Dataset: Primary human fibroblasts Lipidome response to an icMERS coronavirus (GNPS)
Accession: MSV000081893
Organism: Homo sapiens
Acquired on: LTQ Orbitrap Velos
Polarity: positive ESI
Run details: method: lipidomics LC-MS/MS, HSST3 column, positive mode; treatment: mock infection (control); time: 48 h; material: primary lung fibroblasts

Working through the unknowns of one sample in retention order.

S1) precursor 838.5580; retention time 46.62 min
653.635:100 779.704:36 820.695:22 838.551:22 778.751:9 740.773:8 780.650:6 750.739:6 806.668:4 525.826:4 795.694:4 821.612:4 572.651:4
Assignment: The ion is C46H81NO10P+. This scan alone may not settle the call. Much of the strong signal is not assigned to this ion.

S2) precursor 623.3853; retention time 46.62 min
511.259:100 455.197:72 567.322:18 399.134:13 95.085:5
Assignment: Losses from the precursor: C4H8 to 567.322. Low-mass fragments fit 95.085 C7H11+. Formula candidates: C45H51O2+, score 0.17.

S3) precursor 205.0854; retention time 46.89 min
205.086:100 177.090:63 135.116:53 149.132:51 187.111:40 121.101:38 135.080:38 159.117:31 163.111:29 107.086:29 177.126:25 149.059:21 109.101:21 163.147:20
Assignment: The ion is C12H13O3+.

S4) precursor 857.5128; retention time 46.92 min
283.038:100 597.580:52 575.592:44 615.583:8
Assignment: A weak lead: PI 34:2, C43H79O13P, [M+Na]+. This scan alone may not settle the call. Estimated probability 0.66.
Peak assignments: m/z 597.580 C38H77O4+

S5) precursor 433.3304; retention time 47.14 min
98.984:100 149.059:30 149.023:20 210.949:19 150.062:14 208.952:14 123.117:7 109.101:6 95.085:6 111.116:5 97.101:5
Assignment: Tentative composition C27H45O4+. This scan alone may not settle the call. Much of the strong signal is not assigned to this ion.

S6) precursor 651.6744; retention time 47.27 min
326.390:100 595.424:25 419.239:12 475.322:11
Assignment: Tentative composition C42H87N2O2+. This scan alone may not settle the call. Much of the strong signal is not assigned to this ion.

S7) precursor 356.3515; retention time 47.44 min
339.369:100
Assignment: Tentative composition C22H46NO2+. Much of the strong signal is not assigned to this ion.

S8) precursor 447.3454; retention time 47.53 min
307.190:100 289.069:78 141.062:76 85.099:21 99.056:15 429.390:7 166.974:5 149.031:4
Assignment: Tentative composition C28H47O4+. Much of the strong signal is not assigned to this ion.

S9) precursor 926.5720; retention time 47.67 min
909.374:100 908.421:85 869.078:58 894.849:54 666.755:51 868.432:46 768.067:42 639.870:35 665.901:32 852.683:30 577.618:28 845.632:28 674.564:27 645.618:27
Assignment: Tentative composition C49H85NO13P+. Another ion of the same compound would help confirm this. Much of the strong signal is not assigned to this ion.

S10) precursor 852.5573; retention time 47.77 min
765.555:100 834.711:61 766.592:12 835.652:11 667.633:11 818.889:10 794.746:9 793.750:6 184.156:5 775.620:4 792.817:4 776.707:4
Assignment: Tentative composition C43H83NO13P+.

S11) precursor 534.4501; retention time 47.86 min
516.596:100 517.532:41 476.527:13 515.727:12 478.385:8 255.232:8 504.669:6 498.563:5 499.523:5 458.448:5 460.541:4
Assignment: Tentative composition C33H60NO4+. This scan alone may not settle the call.

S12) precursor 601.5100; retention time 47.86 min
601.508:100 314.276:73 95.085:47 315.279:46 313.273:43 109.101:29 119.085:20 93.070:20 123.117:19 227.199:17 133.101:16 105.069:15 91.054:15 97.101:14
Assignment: Low-mass fragments fit 133.101 C10H13+, 123.117 C9H15+, 119.085 C9H11+, 109.101 C8H13+, 105.069 C8H9+, 97.101 C7H13+, 95.085 C7H11+, 93.070 C7H9+, 91.054 C7H7+. Possible markers: 91.054 (benzyl or tropylium).

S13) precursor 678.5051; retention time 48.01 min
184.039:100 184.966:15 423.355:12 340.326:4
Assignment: Likely formula C36H72NO8P ([M+H]+, ion C36H73NO8P+). Likely class: Glycerophospholipids. This scan alone may not settle the call. Estimated probability 0.92.
Peak assignments: m/z 184.039 C11H6NO2+; m/z 423.355 C23H52O4P+

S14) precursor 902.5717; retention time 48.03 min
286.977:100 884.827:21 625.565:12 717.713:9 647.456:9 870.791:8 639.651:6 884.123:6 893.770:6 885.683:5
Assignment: Tentative composition C47H85NO13P+. Another ion of the same compound would help confirm this.

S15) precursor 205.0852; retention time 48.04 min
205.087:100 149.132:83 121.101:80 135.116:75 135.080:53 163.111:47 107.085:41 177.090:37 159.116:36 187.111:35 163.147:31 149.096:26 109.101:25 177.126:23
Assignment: The ion is C12H13O3+.

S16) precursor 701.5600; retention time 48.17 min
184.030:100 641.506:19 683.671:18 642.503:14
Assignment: Likely the lipid SM 34:2;O2 (C39H77N2O6P, [M+H]+). This scan alone may not settle the call. Estimated probability 0.85.

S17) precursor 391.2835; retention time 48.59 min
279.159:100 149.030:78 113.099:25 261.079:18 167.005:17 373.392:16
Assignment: Tentative composition C24H39O4+. This scan alone may not settle the call. Much of the strong signal is not assigned to this ion.

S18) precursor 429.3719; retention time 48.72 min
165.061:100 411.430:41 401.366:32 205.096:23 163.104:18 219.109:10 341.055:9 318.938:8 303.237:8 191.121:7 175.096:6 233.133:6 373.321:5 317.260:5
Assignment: The ion is C29H49O2+. This scan alone may not settle the call. Much of the strong signal is not assigned to this ion.

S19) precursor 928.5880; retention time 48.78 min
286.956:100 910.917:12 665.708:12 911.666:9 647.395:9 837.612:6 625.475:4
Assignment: Tentative composition C49H87NO13P+. Much of the strong signal is not assigned to this ion.

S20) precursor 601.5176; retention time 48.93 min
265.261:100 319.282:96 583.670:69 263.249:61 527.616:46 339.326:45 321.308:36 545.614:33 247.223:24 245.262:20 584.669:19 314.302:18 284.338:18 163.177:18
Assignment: Tentative composition C39H69O4+. This scan alone may not settle the call.

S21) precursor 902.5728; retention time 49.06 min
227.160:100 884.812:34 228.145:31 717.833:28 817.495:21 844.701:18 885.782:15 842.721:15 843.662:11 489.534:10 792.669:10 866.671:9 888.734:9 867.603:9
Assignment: Tentative composition C47H85NO13P+. Another ion of the same compound would help confirm this. Much of the strong signal is not assigned to this ion.

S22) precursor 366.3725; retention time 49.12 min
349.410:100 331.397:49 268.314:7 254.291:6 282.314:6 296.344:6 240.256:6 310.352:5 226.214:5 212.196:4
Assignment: The ion is C24H48NO+. This scan alone may not settle the call. Much of the strong signal is not assigned to this ion.

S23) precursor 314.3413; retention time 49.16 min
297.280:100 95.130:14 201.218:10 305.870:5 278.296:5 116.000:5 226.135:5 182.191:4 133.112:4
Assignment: Tentative composition C20H44NO+. This scan alone may not settle the call. Much of the strong signal is not assigned to this ion.

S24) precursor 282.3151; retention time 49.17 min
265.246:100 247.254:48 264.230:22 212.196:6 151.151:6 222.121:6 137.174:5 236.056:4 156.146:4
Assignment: Tentative composition C19H40N+. This scan alone may not settle the call.

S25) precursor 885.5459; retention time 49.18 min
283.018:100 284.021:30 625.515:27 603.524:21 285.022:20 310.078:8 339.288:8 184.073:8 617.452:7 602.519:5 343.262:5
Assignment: Tentative composition C47H82O13P+.

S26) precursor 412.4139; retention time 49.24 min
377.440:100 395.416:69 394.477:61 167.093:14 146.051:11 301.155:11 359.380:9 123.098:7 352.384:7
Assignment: Tentative composition C26H54NO2+. This scan alone may not settle the call. Much of the strong signal is not assigned to this ion.

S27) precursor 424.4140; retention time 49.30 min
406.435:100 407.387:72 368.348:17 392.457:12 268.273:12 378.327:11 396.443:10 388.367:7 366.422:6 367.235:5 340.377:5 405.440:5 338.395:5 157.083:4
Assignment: Tentative composition C27H54NO2+.

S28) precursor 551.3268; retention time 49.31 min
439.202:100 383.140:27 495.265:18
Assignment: Tentatively bis(2,4-ditert-butylphenyl) phenyl phosphate, CC(C)(C)c1ccc(OP(=O)(Oc2ccccc2)Oc2ccc(C(C)(C)C)cc2C(C)(C)C)c(C(C)(C)C)c1 or a related isomer (C34H47O4P, [M+H]+). Estimated probability 0.52.
Chance of each structure for C34H47O4P [M+H]+: bis(2,4-ditert-butylphenyl) phenyl phosphate, CC(C)(C)c1ccc(OP(=O)(Oc2ccccc2)Oc2ccc(C(C)(C)C)cc2C(C)(C)C)c(C(C)(C)C)c1 0.34; not listed 0.66
Peak assignments: m/z 383.140 C22H24O4P+; m/z 439.202 C26H32O4P+; m/z 495.265 C30H40O4P+

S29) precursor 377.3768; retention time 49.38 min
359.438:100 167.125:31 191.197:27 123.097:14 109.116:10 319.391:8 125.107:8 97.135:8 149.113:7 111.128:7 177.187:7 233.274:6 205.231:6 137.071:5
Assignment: Tentative composition C26H49O+. This scan alone may not settle the call. Much of the strong signal is not assigned to this ion.
